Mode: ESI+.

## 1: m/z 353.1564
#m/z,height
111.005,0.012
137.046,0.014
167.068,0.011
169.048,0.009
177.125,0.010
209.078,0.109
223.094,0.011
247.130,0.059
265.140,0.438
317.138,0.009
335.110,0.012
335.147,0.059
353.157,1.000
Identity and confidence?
Likely formula C16H26O7 ([M+Na]+, ion C16H26NaO7+). Confidence 0.84. RT = 222 s.
Peak formulas, by exact mass: m/z 209.078 C9H14NaO4+; m/z 247.130 C13H20NaO3+; m/z 265.140 C13H22NaO4+; m/z 353.157 C16H26NaO7+ (precursor)

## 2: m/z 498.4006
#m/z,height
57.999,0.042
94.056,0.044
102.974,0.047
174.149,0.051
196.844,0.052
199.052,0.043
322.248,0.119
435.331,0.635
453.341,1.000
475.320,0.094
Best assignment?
Neutral losses: C2H7N to 453.341. No confident formula. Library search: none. RT = 233 s

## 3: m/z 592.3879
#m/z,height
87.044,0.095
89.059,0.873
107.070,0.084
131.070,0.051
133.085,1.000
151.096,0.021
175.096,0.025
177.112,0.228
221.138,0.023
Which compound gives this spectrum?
Likely formula C26H54O13 ([M+NH4]+, ion C26H58NO13+). Class: Organooxygen compounds. Confidence 0.77. RT = 240 s.
Peak formulas, by exact mass: m/z 87.044 C4H7O2+; m/z 89.059 C4H9O2+; m/z 107.070 C4H11O3+; m/z 131.070 C6H11O3+; m/z 133.085 C6H13O3+; m/z 177.112 C8H17O4+
Chance of each structure for C26H54O13 [M+NH4]+: CCOCCOCCOCCOCCOCCOCCOCCOCCOCCOCCOCCOCCO (0.43); OCCOCCOCCOCCOCCOCCCCOCCOCCOCCOCCOCCOCCO (0.05); not listed (0.52)

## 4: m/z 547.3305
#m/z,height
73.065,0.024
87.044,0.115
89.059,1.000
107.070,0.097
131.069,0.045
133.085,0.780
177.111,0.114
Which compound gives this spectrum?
[M+H]+ of C24H50O13, probably dodecaethylene glycol, OCCOCCOCCOCCOCCOCCOCCOCCOCCOCCOCCOCCO. Confidence 0.84. RT = 242 s.
Peak formulas, by exact mass: m/z 87.044 C4H7O2+; m/z 89.059 C4H9O2+ (*CCOCCO); m/z 107.070 C4H11O3+ (*OCCOCCO); m/z 131.069 C6H11O3+; m/z 133.085 C6H13O3+ (*CCOCCOCCO); m/z 177.111 C8H17O4+ (*CCOCCOCCOCCO)
Chance of each structure for C24H50O13 [M+H]+: dodecaethylene glycol, OCCOCCOCCOCCOCCOCCOCCOCCOCCOCCOCCOCCO (0.84); not listed (0.16)

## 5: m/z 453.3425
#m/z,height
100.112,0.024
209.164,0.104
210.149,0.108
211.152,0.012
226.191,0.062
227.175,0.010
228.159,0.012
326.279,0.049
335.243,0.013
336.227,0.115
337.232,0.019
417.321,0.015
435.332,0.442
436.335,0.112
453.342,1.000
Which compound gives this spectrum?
Tentatively O=C1CCCCC(=O)NCCCCCCNC(=O)CCCCC(=O)NCCCCCCN1 (C24H44N4O4, [M+H]+). Confidence 0.65. RT = 249 s.
Peak formulas, by exact mass: m/z 100.112 C6H14N+; m/z 209.164 C12H21N2O+; m/z 210.149 C12H20NO2+; m/z 226.191 C12H24N3O+; m/z 326.279 C18H36N3O2+; m/z 336.227 C18H30N3O3+; m/z 435.332 C24H43N4O3+; m/z 453.342 C24H45N4O4+ (precursor)
Chance of each structure for C24H44N4O4 [M+H]+: O=C1CCCCC(=O)NCCCCCCNC(=O)CCCCC(=O)NCCCCCCN1 (0.65); O=C1CCCCCNC(=O)CCCCCNC(=O)CCCCCNC(=O)CCCCCN1 (0.08); not listed (0.27)

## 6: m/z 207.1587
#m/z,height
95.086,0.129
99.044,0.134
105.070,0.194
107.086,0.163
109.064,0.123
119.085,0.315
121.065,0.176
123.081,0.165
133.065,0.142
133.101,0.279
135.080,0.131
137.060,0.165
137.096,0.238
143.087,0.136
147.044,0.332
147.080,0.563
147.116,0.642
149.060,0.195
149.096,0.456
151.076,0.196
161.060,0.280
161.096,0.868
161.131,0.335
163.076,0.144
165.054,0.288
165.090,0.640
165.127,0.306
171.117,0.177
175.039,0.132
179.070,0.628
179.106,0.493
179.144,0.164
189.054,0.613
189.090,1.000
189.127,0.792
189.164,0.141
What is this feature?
Ion formula C10H23O4+; adduct and structure open. A better scan would help confirm this. RT = 254 s

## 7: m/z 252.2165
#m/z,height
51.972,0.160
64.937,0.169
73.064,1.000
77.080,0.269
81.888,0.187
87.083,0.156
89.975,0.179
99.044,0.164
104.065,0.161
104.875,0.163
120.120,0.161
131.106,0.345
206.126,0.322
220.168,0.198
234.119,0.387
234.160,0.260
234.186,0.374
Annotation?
Best ion formula, uncertain: C12H30NO4+. A better scan would help confirm this. RT = 258 s

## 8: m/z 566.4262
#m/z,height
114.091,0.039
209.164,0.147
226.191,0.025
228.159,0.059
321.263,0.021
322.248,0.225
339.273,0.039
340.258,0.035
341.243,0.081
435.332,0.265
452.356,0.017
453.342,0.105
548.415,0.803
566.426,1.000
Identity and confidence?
Tentatively O=C1CCCCCNC(=O)CCCCCNC(=O)CCCCCNC(=O)CCCCCNC(=O)CCCCCN1 (C30H55N5O5, [M+H]+). Confidence 0.57. RT = 259 s.
Peak formulas, by exact mass: m/z 114.091 C6H12NO+; m/z 209.164 C12H21N2O+; m/z 228.159 C12H22NO3+; m/z 322.248 C18H32N3O2+; m/z 339.273 C18H35N4O2+; m/z 340.258 C18H34N3O3+; m/z 341.243 C18H33N2O4+; m/z 435.332 C24H43N4O3+; m/z 453.342 C24H45N4O4+; m/z 548.415 C30H54N5O4+; m/z 566.426 C30H56N5O5+ (precursor)
Chance of each structure for C30H55N5O5 [M+H]+: O=C1CCCCCNC(=O)CCCCCNC(=O)CCCCCNC(=O)CCCCCNC(=O)CCCCCN1 (0.57); not listed (0.43)

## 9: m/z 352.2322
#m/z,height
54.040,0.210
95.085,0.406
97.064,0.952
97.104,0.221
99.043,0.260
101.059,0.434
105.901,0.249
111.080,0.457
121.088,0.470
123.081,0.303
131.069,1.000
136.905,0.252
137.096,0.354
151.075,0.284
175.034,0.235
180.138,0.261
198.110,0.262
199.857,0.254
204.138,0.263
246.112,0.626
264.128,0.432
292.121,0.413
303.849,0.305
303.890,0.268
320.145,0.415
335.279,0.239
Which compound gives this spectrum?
Best ion formula, uncertain: C16H34NO7+. This ion alone may not settle the call. Confidence 0.51. RT = 261 s.
Peak formulas, by exact mass: m/z 95.085 C7H11+; m/z 97.064 C6H9O+; m/z 99.043 C5H7O2+; m/z 101.059 C5H9O2+; m/z 111.080 C7H11O+; m/z 121.088 C8H11N+•; m/z 123.081 C8H11O+; m/z 131.069 C6H11O3+; m/z 137.096 C9H13O+; m/z 151.075 C9H11O2+; m/z 180.138 C11H18NO+; m/z 204.138 C13H18NO+

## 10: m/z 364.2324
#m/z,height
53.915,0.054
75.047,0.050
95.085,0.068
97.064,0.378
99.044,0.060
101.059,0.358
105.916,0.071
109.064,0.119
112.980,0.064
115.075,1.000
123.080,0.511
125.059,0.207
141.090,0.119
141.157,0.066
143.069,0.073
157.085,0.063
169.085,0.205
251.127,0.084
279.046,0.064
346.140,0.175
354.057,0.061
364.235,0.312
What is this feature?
Likely formula C17H30O7 ([M+NH4]+, ion C17H34NO7+). Confidence 0.75. RT = 263 s.
Peak formulas, by exact mass: m/z 95.085 C7H11+; m/z 97.064 C6H9O+; m/z 99.044 C5H7O2+; m/z 101.059 C5H9O2+; m/z 109.064 C7H9O+; m/z 115.075 C6H11O2+; m/z 123.080 C8H11O+; m/z 125.059 C7H9O2+; m/z 141.090 C8H13O2+; m/z 143.069 C7H11O3+; m/z 157.085 C8H13O3+; m/z 169.085 C9H13O3+; m/z 251.127 C14H19O4+; m/z 364.235 C17H34NO7+ (precursor)

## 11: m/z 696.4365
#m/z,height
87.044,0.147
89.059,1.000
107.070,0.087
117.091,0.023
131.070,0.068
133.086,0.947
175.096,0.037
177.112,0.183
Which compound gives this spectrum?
[M+NH4]+ of C30H62O16, probably HO-PEG15-OH, OCCOCCOCCOCCOCCOCCOCCOCCOCCOCCOCCOCCOCCOCCOCCO. Confidence 0.89. RT = 264 s.
Peak formulas, by exact mass: m/z 87.044 C4H7O2+; m/z 89.059 C4H9O2+ (*CCOCCO); m/z 107.070 C4H11O3+ (*OCCOCCO); m/z 131.070 C6H11O3+; m/z 133.086 C6H13O3+ (*CCOCCOCCO); m/z 177.112 C8H17O4+ (*CCOCCOCCOCCO)
Chance of each structure for C30H62O16 [M+NH4]+: HO-PEG15-OH, OCCOCCOCCOCCOCCOCCOCCOCCOCCOCCOCCOCCOCCOCCOCCO (0.89); not listed (0.11)

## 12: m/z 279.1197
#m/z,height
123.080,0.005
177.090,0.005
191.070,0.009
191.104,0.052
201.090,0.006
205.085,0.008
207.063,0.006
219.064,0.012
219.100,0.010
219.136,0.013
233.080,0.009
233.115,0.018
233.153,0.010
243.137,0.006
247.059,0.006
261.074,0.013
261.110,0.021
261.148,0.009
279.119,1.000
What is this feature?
Best ion formula, uncertain: C13H20NaO5+. Confidence 0.52. RT = 265 s.
Peak formulas, by exact mass: m/z 123.080 C8H11O+; m/z 177.090 C11H13O2+; m/z 191.070 C11H11O3+; m/z 191.104 C10H16NaO2+; m/z 201.090 C13H13O2+; m/z 205.085 C12H13O3+; m/z 207.063 C9H12NaO4+; m/z 219.100 C13H15O3+; m/z 233.115 C12H18NaO3+; m/z 261.110 C13H18NaO4+; m/z 279.119 C13H20NaO5+ (precursor)

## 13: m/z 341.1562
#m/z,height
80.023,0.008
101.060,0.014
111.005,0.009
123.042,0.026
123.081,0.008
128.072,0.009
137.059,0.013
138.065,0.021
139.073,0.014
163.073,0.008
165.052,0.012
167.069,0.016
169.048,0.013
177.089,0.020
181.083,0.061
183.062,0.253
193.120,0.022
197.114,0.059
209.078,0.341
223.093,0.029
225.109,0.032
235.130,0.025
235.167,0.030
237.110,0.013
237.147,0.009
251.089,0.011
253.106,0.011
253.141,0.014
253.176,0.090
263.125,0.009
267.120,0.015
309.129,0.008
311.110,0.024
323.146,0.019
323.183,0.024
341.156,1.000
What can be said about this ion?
Likely formula C15H26O7 ([M+Na]+, ion C15H26NaO7+). Confidence 0.76. RT = 270 s.
Peak formulas, by exact mass: m/z 101.060 C5H9O2+; m/z 123.042 C5H8NaO2+; m/z 177.089 C9H14NaO2+; m/z 181.083 C8H14NaO3+; m/z 183.062 C7H12NaO4+; m/z 193.120 C10H18NaO2+; m/z 197.114 C9H18NaO3+; m/z 209.078 C9H14NaO4+; m/z 223.093 C10H16NaO4+; m/z 225.109 C10H18NaO4+; m/z 235.130 C12H20NaO3+; m/z 235.167 C13H24NaO2+; m/z 253.141 C12H22NaO4+; m/z 253.176 C13H26NaO3+; m/z 267.120 C12H20NaO5+; m/z 311.110 C13H20NaO7+; m/z 323.146 C15H24NaO6+; m/z 341.156 C15H26NaO7+ (precursor)

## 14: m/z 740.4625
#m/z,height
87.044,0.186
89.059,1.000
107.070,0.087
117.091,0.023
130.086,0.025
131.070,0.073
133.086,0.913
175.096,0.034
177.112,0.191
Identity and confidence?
[M+NH4]+ of C32H66O17, probably HO-PEG16-OH, OCCOCCOCCOCCOCCOCCOCCOCCOCCOCCOCCOCCOCCOCCOCCOCCO. Confidence 0.84. RT = 271 s.
Peak formulas, by exact mass: m/z 87.044 C4H7O2+; m/z 89.059 C4H9O2+ (*CCOCCO); m/z 107.070 C4H11O3+ (*OCCOCCO); m/z 131.070 C6H11O3+; m/z 133.086 C6H13O3+ (*CCOCCOCCO); m/z 177.112 C8H17O4+ (*CCOCCOCCOCCO)
Chance of each structure for C32H66O17 [M+NH4]+: HO-PEG16-OH, OCCOCCOCCOCCOCCOCCOCCOCCOCCOCCOCCOCCOCCOCCOCCOCCO (0.84); not listed (0.16)

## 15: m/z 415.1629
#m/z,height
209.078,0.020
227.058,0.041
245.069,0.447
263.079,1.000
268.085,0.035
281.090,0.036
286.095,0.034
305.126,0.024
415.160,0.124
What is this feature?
Reads as metal adduct ion. Confidence 0.54. RT = 274 s

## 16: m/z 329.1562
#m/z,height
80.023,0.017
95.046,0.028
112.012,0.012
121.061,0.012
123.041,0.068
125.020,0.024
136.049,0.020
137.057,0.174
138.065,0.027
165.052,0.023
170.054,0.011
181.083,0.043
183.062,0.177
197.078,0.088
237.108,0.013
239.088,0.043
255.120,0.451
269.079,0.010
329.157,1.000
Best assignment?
Best ion formula, uncertain: C14H26NaO7+. A better scan would help confirm this. Confidence 0.69. RT = 276 s.
Peak formulas, by exact mass: m/z 95.046 C4H8NaO+; m/z 123.041 C5H8NaO2+; m/z 125.020 C4H6NaO3+; m/z 137.057 C6H10NaO2+; m/z 165.052 C7H10NaO3+; m/z 181.083 C8H14NaO3+; m/z 183.062 C7H12NaO4+; m/z 197.078 C8H14NaO4+; m/z 239.088 C10H16NaO5+; m/z 255.120 C11H20NaO5+; m/z 329.157 C14H26NaO7+ (precursor)

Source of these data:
Source given for the study: environmental samples
Instrument: LTQ Orbitrap Elite
Preparation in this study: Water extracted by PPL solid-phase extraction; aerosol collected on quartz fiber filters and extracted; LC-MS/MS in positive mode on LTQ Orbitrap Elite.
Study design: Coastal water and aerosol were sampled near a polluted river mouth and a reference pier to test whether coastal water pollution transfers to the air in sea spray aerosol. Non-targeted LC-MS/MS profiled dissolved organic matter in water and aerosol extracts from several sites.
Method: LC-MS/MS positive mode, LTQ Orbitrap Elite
Setting: coastal air
Material: aerosol
Latitude and longitude as deposited: 32.87 N, 117.25 W
Title: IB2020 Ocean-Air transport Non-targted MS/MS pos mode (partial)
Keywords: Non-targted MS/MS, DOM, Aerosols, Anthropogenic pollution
